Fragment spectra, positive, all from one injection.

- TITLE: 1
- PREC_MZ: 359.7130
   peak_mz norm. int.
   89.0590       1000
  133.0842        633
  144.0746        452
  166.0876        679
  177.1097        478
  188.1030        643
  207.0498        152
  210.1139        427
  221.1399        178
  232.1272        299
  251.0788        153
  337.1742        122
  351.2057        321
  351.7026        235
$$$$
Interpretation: Fragments with one fitting formula: 89.0590 C4H9O2+. Formula: undetermined. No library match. Elutes at 3.3 min.

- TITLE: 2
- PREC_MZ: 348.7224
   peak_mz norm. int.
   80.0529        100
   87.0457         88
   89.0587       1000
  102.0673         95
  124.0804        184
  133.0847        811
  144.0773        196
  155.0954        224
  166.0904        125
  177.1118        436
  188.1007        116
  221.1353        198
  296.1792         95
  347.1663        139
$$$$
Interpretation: Fragments with one fitting formula: 89.0587 C4H9O2+. Formula: undetermined. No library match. Elutes at 3.3 min.

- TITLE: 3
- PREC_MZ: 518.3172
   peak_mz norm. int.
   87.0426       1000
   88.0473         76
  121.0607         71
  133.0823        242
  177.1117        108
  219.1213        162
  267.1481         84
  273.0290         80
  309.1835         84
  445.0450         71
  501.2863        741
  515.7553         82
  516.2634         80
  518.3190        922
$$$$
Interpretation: Best ion formula, uncertain: C22H48NO12+. Elutes at 3.3 min.

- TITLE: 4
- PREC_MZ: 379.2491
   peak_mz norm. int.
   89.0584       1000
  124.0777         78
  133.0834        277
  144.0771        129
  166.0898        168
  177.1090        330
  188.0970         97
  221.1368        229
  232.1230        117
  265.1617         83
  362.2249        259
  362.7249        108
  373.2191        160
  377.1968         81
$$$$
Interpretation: Best ion formula, uncertain: C22H35O5+. A better scan would help confirm this. Elutes at 3.3 min.

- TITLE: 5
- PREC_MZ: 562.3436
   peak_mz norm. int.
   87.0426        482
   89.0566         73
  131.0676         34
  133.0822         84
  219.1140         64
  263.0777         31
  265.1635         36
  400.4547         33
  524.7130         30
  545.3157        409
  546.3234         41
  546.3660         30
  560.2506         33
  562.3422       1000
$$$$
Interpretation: The ion is C24H52NO13+. A better scan would help confirm this. Elutes at 3.4 min.

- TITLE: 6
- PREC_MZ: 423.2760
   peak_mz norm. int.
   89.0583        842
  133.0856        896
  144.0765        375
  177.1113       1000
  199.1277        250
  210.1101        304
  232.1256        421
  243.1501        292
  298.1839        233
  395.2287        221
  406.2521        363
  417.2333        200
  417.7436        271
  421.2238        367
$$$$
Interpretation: Best ion formula, uncertain: C24H39O6+. A better scan would help confirm this. Some main peaks are unassigned, so the spectrum may be mixed. Elutes at 3.4 min.

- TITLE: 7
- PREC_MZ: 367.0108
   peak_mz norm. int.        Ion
  153.0185         36
  201.1078         67
  258.0501        173 C14H10O5+•
  259.0581         57 C14H11O5+
  259.1748         32
  260.0614         30
  286.0456        256 C15H10O6+•
  287.0527       1000 C15H11O6+ (loss of SO3)
  288.0609        172
  289.0613         38
  367.0095        474 C15H11O9S+ precursor
$$$$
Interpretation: Best ion formula, uncertain: C15H11O9S+. A better scan would help confirm this. Elutes at 3.5 min.

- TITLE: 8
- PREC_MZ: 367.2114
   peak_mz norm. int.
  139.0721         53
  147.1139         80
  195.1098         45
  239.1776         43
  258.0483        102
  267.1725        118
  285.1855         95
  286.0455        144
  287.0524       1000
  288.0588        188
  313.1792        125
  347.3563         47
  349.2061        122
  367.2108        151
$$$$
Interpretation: Best ion formula, uncertain: C20H31O6+. A better scan would help confirm this. Some main peaks are unassigned, so the spectrum may be mixed. Elutes at 3.5 min.

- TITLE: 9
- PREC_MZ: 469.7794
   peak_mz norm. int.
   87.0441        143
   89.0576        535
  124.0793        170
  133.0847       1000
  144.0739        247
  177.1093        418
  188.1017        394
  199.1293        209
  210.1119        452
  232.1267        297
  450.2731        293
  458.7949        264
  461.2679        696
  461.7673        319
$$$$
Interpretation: Fragments with one fitting formula: 87.0441 C4H7O2+. Formula: undetermined. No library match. Elutes at 3.5 min.

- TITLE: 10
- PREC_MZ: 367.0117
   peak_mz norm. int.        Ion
  142.9188         56
  143.0356         56
  189.0672         53
  258.0522        117 C14H10O5+•
  266.0665         63
  286.0455        375 C15H10O6+•
  287.0245         72
  287.0540       1000 C15H11O6+ (loss of SO3)
  288.0612        133
  291.1611         58
  322.0916         56
  343.1043         67
  349.2045         63
  367.0109        559 C15H11O9S+ precursor
$$$$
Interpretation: Best ion formula, uncertain: C15H11O9S+. Elutes at 3.6 min.

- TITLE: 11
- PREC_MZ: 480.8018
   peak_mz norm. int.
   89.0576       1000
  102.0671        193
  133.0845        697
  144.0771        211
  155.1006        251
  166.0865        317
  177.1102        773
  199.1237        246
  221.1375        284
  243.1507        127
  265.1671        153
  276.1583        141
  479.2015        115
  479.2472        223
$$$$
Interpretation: Formula: undetermined. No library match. Elutes at 3.6 min.

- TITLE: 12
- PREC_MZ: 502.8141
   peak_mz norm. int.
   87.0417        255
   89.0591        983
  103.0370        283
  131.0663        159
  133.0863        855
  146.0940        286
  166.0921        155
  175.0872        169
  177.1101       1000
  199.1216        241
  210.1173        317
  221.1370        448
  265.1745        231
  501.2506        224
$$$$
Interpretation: Fragments with one fitting formula: 133.0863 C6H13O3+, 89.0591 C4H9O2+. Formula: undetermined. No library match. Elutes at 3.6 min.

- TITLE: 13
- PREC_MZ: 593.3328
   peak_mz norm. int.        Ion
  164.0729         99
  165.0710         70
  285.1528        140
  309.0428         65
  326.1703         71 C15H24N3O5+
  343.1649       1000 C19H23N2O4+
  344.1709        570 C19H24N2O4+•
  345.1754        252
  430.0588         67
  467.2390         91 C28H35O6+
  468.2509        149
  469.2534        146 C26H35N3O5+•
  591.3146        153
  593.3284        804 C33H45N4O6+ precursor
$$$$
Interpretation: C33H45N4O6+; most likely C33H44N4O6 as [M+H]+. No structure assigned. Likely class: Tetrapyrroles and derivatives. Elutes at 3.9 min.
Possible structures for C33H44N4O6 [M+H]+ (probability): 47% Urobilinogen, CCC1=C(C)C(Cc2[nH]c(Cc3[nH]c(CC4NC(=O)C(C)=C4CC)c(C)c3CCC(=O)O)c(CCC(=O)O)c2C)NC1=O | 4% CCC=C(C)C(Cc1[nH]c(C=C2N=C(CC3NC(=O)C(C)=C3CC)C(C)=C2CCC(=O)O)c(CCC(=O)O)c1C)NC=O | 3% CCC=C(C)C(CC1=NC(=Cc2[nH]c(CC3NC(=O)C(C)=C3CC)c(C)c2CCC(=O)O)C(CCC(=O)O)=C1C)NC=O | 46% not listed

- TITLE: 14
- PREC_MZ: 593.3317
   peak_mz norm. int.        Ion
  211.1227         81 C14H15N2+
  225.1359         51
  237.0146         53 C9H5N2O6+
  272.1540         59
  285.1593        137 C17H21N2O2+
  343.1629       1000 C19H23N2O4+
  344.1706        634 C19H24N2O4+•
  345.1748        213
  468.2444         50
  470.2634         86 C26H36N3O5+
  471.2772         55 C29H35N4O2+
  591.3149        357
  591.6629         83
  593.3354        749 C33H45N4O6+ precursor
$$$$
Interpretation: C33H45N4O6+; most likely C33H44N4O6 as [M+H]+. No structure assigned. Likely class: Tetrapyrroles and derivatives. Elutes at 3.9 min.
Possible structures for C33H44N4O6 [M+H]+ (probability): 12% CCC1=C(C)C(=O)NC1CC1=NC(=Cc2[nH]c(CC3NC(=O)C(CC)C3C)c(C)c2CCC(=O)O)C(CCC(=O)O)=C1C (in silico) | 4% CCC=C(C)C(Cc1[nH]c(C=C2N=C(CC3NC(=O)C(C)=C3CC)C(C)=C2CCC(=O)O)c(CCC(=O)O)c1C)NC=O | 84% not listed

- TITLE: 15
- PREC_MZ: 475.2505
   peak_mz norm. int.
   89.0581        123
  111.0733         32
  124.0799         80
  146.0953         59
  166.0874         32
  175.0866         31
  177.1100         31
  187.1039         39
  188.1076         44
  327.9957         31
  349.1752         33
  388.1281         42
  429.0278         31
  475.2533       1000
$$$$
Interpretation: Best ion formula, uncertain: C21H40NaO10+. Another ion of the same compound would help confirm this. Elutes at 3.9 min.

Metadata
Sample origin: Homo sapiens
Mass spectrometer: maXis impact HD
Sample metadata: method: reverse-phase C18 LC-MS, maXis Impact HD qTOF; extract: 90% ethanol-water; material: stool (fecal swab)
Project: American Gut Phase 1 - Metabolomics
Accession: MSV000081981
